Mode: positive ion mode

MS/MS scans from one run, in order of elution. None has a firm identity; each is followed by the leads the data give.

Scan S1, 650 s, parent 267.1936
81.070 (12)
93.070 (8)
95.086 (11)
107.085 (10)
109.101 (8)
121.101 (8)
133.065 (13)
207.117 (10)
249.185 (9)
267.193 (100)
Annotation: Ranked ion formulas (unconfirmed): C16H27O3+ 0.85. Under C16H27O3+: fragments: 249.185 C16H25O2+, 133.065 C9H9O+, 121.101 C9H13+, 109.101 C8H13+, 107.085 C8H11+, 95.086 C7H11+, 93.070 C7H9+, 81.070 C6H9+. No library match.

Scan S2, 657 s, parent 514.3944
85.101 (19) C6H13+
89.060 (100) C4H9O2+
117.091 (3)
133.086 (56) C6H13O3+
171.175 (3)
177.112 (18) C8H17O4+
215.200 (11) C13H27O2+
259.227 (4)
447.346 (3)
497.367 (7) C25H53O9+ (loss of NH3)
Annotation: [M+NH4]+ of C25H52O9; best candidate, uncertain: CCCCCCCCCOCCOCCOCCOCCOCCOCCOCCOCCO. Likely class: Organooxygen compounds.
Candidates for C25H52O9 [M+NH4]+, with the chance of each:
- CCCCCCCCCOCCOCCOCCOCCOCCOCCOCCOCCO: 0.65
- something else: 0.35

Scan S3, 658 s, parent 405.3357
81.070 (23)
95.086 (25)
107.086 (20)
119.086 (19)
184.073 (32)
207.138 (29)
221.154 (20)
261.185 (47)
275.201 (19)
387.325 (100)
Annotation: Precursor loses H2O to 387.325. Fragments with one fitting formula: 119.086 C9H11+, 107.086 C8H11+, 95.086 C7H11+, 81.070 C6H9+. No confident formula. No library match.

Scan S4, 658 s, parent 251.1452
131.086 (4) C10H11+
135.026 (9) C8H7S+
145.101 (9) C11H13+
149.042 (25) C9H9S+
163.058 (30) C10H11S+ (loss of C5H12O)
177.073 (32) C11H13S+ (loss of C4H10O)
191.089 (19) C12H15S+ (loss of C3H8O)
200.156 (5) C15H20+•
234.144 (5) C15H22S+•
251.146 (100) precursor
Annotation: C15H23OS+; most likely C15H22OS as [M+H]+. No structure assigned.

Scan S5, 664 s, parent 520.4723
95.086 (2)
109.101 (1)
203.143 (4)
219.175 (100) C15H23O+
254.284 (2)
260.237 (2)
266.284 (1)
284.294 (16) C18H38NO+
302.305 (26) C18H40NO2+
447.347 (1)
Annotation: C33H62NO3+; most likely C33H61NO3 as [M+H]+. No structure assigned. Likely class: Benzene and substituted derivatives.

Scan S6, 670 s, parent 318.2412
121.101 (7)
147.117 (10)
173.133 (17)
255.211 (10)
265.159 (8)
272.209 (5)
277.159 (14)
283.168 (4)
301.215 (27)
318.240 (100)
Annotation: Precursor loses NH3 to 301.215. Fragments with one fitting formula: 173.133 C13H17+, 147.117 C11H15+, 121.101 C9H13+. No confident formula. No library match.

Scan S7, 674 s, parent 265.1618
145.101 (3) C11H13+
149.042 (26) C9H9S+
159.117 (6) C12H15+
163.058 (43) C10H11S+
177.073 (11) C11H13S+ (loss of C5H12O)
191.089 (9) C12H15S+ (loss of C4H10O)
205.105 (19) C13H17S+ (loss of C3H8O)
214.171 (2)
215.180 (3) C16H23+ (loss of H2OS)
265.162 (100) precursor
Annotation: Best ion formula, uncertain: C16H25OS+.

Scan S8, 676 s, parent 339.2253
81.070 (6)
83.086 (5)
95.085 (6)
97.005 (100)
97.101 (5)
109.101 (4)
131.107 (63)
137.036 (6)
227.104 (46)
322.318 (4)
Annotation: Fragments with one fitting formula: 95.085 C7H11+, 81.070 C6H9+. No confident formula. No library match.

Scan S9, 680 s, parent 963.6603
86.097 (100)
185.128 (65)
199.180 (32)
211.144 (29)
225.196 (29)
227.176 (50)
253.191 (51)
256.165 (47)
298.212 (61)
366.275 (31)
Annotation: Fragments with one fitting formula: 86.097 C5H12N+. No confident formula. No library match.

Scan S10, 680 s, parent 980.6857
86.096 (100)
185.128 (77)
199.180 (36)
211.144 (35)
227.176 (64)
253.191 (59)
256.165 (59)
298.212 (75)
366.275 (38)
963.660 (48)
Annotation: Precursor loses NH3 to 963.660. Fragments with one fitting formula: 86.096 C5H12N+. No confident formula. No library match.

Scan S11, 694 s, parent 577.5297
81.070 (23) C6H9+
83.086 (12) C6H11+
95.086 (24) C7H11+
109.101 (19) C8H13+
121.101 (12) C9H13+
123.117 (14) C9H15+
133.101 (12) C10H13+
245.226 (39) C18H29+
263.237 (56) C18H31O+
280.263 (100) C18H34NO+
Annotation: Best ion formula, uncertain: C36H69N2O3+.

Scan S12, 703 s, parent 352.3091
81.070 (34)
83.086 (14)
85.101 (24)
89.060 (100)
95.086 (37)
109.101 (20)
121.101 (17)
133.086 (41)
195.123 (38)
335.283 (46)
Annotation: Precursor loses NH3 to 335.283. Fragments with one fitting formula: 121.101 C9H13+, 109.101 C8H13+, 95.086 C7H11+, 89.060 C4H9O2+, 85.101 C6H13+, 83.086 C6H11+, 81.070 C6H9+. No confident formula. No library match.

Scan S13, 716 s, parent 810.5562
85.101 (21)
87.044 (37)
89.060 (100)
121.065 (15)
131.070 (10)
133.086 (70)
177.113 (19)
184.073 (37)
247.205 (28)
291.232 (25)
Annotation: Fragments with one fitting formula: 89.060 C4H9O2+, 87.044 C4H7O2+, 85.101 C6H13+. No confident formula. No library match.

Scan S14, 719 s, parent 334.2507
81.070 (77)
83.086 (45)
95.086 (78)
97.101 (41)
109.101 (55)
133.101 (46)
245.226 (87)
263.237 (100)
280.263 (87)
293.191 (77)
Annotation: Fragments with one fitting formula: 133.101 C10H13+, 109.101 C8H13+, 97.101 C7H13+, 95.086 C7H11+, 83.086 C6H11+, 81.070 C6H9+. No confident formula. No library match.

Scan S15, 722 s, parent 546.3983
89.060 (100)
121.065 (39) C8H9O+
133.086 (63)
165.091 (27) C10H13O2+
177.112 (16)
209.117 (16) C12H17O3+
247.206 (28) C17H27O+
291.231 (33) C19H31O2+
403.233 (21) C20H35O8+
529.373 (21) C29H53O8+ (loss of NH3)
Annotation: [M+NH4]+ of C29H52O8; a weak lead is CCCCCCCCCc1ccc(OCCOCCOCCOCCOCCOCCOCCO)cc1 or something close to it. Likely class: Benzene and substituted derivatives.
Candidates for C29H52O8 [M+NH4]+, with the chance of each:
- CCCCCCCCCc1ccc(OCCOCCOCCOCCOCCOCCOCCO)cc1: 0.22
- CCCCCCC(C)(C)c1ccc(OCCOCCOCCOCCOCCOCCOCCO)cc1: 0.18
- something else: 0.60
